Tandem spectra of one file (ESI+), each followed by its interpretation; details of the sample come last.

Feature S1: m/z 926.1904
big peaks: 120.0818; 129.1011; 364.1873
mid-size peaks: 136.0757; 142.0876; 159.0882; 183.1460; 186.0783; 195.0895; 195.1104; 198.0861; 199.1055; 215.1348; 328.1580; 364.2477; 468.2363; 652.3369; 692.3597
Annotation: Unknown. Retention time: 6.2 min.

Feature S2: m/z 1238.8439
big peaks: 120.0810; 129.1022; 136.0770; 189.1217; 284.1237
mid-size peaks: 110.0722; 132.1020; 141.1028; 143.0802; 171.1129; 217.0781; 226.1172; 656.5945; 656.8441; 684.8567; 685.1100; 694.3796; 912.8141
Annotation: Tentative composition C63H113N11NaO12+. Class: Peptidomimetics. Retention time: 6.6 min.
Peak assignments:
132.1020: C6H14NO2+
141.1028: C7H13N2O+
Ranked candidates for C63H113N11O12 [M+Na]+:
Alisporivir, CC=CCC(C)C(O)C1C(=O)NC(CC)C(=O)N(C)C(C)C(=O)N(CC)C(C(C)C)C(=O)NC(C(C)C)C(=O)N(C)C(CC(C)C)C(=O)NC(C)C(=O)NC(C)C(=O)N(C)C(CC(C)C)C(=O)N(C)C(CC(C)C)C(=O)N(C)C(C(C)C)C(=O)N1C 0.11
Cyclosporin D, CC=CCC(C)C(O)C1C(=O)NC(C(C)C)C(=O)N(C)CC(=O)N(C)C(CC(C)C)C(=O)NC(C(C)C)C(=O)N(C)C(CC(C)C)C(=O)NC(C)C(=O)NC(C)C(=O)N(C)C(CC(C)C)C(=O)N(C)C(CC(C)C)C(=O)N(C)C(C(C)C)C(=O)N1C 0.03
other 0.86

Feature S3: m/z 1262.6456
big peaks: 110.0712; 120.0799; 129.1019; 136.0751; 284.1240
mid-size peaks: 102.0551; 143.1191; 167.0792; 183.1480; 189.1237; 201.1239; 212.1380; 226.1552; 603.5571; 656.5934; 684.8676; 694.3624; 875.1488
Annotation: By mass alone: 102.0551 C4H8NO2+. Retention time: 6.6 min.

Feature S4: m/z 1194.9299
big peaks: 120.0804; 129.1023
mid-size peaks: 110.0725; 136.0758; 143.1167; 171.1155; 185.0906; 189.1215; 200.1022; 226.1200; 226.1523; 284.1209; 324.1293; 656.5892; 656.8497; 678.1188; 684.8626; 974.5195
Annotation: By mass alone: 136.0758 C8H10NO+. Retention time: 6.6 min.

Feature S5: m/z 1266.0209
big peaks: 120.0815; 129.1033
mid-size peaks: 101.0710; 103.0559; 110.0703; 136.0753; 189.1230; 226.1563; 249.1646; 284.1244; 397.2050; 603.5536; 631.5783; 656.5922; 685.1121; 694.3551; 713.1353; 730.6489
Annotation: By mass alone: 101.0710 C4H9N2O+. Retention time: 6.6 min.

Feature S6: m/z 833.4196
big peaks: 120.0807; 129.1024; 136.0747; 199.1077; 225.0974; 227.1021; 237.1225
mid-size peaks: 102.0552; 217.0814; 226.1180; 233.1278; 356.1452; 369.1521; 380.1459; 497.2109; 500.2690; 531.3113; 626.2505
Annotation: By mass alone: 102.0552 C4H8NO2+. Retention time: 6.6 min.

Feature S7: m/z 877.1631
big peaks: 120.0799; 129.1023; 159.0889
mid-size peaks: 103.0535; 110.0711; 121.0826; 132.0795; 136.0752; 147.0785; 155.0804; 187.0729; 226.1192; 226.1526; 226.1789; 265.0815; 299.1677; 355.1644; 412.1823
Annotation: By mass alone: 103.0535 C8H7+. Retention time: 6.0 min.

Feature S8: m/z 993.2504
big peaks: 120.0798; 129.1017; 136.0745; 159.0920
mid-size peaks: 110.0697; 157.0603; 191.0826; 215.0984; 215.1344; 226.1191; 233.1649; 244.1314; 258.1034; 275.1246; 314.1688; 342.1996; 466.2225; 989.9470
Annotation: No annotation. Retention time: 6.5 min.

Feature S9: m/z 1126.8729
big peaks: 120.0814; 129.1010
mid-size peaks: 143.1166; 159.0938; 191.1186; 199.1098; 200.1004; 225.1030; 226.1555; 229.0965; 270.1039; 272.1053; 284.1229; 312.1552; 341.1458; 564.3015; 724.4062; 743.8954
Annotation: Unknown. Retention time: 6.6 min.

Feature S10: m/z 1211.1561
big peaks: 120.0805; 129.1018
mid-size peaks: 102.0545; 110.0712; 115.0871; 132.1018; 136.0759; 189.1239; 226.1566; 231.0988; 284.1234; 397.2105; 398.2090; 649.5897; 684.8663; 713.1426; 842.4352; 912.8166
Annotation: By mass alone: 136.0759 C8H10NO+, 115.0871 C5H11N2O+, 102.0545 C4H8NO2+. Retention time: 6.6 min.

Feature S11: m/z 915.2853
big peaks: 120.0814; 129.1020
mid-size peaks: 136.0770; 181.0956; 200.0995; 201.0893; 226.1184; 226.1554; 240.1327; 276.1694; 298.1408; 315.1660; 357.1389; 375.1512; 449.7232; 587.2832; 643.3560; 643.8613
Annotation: Not annotated. Retention time: 6.0 min.

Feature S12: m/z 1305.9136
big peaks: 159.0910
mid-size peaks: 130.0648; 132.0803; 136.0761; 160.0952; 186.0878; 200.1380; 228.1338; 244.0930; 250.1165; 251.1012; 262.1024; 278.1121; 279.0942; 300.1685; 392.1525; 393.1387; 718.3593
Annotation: By mass alone: 159.0910 C10H11N2+, 136.0761 C8H10NO+, 132.0803 C9H10N+, 130.0648 C9H8N+. Retention time: 6.4 min.

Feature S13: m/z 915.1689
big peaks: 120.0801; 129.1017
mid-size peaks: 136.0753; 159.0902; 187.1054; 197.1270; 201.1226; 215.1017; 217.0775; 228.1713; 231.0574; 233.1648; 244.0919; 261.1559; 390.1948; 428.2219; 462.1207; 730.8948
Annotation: Unassigned. Retention time: 6.4 min.

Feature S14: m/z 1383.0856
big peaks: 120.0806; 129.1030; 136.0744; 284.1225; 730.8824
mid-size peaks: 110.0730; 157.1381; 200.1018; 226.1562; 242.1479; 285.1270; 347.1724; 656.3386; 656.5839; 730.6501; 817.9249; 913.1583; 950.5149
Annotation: No annotation. Retention time: 6.6 min.

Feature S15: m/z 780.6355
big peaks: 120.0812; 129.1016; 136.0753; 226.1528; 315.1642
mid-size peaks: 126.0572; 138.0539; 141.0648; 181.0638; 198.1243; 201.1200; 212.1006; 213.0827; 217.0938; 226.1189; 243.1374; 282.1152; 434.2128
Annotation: Not annotated. Retention time: 5.9 min.

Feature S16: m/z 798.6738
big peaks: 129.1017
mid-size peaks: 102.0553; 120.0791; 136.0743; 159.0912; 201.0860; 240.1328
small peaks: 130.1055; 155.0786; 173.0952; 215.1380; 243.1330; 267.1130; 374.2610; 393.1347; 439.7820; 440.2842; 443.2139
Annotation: By mass alone: 159.0912 C10H11N2+, 102.0553 C4H8NO2+. Retention time: 6.1 min.

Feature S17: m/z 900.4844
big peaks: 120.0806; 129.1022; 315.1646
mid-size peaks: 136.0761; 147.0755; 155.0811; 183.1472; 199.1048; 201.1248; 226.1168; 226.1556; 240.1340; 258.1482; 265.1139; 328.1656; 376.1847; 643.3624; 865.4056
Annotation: By mass alone: 147.0755 C5H11N2O3+, 136.0761 C8H10NO+. Retention time: 5.9 min.

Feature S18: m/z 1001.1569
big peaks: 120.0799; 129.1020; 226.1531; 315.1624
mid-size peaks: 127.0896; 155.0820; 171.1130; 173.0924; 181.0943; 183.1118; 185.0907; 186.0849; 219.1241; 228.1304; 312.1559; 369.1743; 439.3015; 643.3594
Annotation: Not annotated. Retention time: 6.1 min.

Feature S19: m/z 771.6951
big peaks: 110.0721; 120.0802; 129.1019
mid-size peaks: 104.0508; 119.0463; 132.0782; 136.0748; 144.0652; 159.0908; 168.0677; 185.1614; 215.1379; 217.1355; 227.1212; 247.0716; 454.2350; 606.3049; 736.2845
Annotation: By mass alone: 159.0908 C10H11N2+, 144.0652 C6H10NO3+. Retention time: 6.0 min.

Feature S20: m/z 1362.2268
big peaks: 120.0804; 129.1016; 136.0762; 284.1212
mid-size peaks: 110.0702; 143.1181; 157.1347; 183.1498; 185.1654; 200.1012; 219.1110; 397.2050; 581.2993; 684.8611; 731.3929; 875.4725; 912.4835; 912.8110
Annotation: By mass alone: 143.1181 C7H15N2O+, 136.0762 C8H10NO+. Retention time: 6.6 min.

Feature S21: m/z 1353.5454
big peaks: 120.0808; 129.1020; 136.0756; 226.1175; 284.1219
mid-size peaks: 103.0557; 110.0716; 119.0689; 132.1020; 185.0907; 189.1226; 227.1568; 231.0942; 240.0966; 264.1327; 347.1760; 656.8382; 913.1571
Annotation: By mass alone: 132.1020 C6H14NO2+, 119.0689 C5H11O3+. Retention time: 6.6 min.

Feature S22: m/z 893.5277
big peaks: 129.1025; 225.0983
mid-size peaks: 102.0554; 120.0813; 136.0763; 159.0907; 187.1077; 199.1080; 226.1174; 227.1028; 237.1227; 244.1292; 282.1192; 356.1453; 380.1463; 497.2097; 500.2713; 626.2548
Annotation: By mass alone: 159.0907 C10H11N2+, 136.0763 C8H10NO+, 102.0554 C4H8NO2+. Retention time: 6.5 min.

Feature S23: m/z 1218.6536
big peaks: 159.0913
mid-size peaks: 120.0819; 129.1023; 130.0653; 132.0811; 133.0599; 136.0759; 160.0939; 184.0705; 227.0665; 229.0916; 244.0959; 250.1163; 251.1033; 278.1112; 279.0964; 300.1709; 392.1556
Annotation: By mass alone: 159.0913 C10H11N2+, 136.0759 C8H10NO+, 132.0811 C9H10N+, 130.0653 C9H8N+. Retention time: 6.3 min.

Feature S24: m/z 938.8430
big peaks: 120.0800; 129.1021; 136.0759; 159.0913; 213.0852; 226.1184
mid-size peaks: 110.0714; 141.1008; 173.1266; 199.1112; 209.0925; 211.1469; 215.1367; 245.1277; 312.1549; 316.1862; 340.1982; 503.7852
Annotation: By mass alone: 136.0759 C8H10NO+. Retention time: 6.5 min.

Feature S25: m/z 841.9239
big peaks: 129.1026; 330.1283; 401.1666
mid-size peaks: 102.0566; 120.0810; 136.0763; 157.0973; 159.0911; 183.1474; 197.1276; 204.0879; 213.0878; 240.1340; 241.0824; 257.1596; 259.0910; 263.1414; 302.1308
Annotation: By mass alone: 159.0911 C10H11N2+, 136.0763 C8H10NO+. Retention time: 6.2 min.

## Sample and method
Organism: Homo sapiens
Acquired on: maXis
Study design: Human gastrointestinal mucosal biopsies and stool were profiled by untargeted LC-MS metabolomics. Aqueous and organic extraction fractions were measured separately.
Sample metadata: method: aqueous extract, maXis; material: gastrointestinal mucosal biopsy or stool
Project: Human dataset
Tags: Human, Gastrointestinal tract
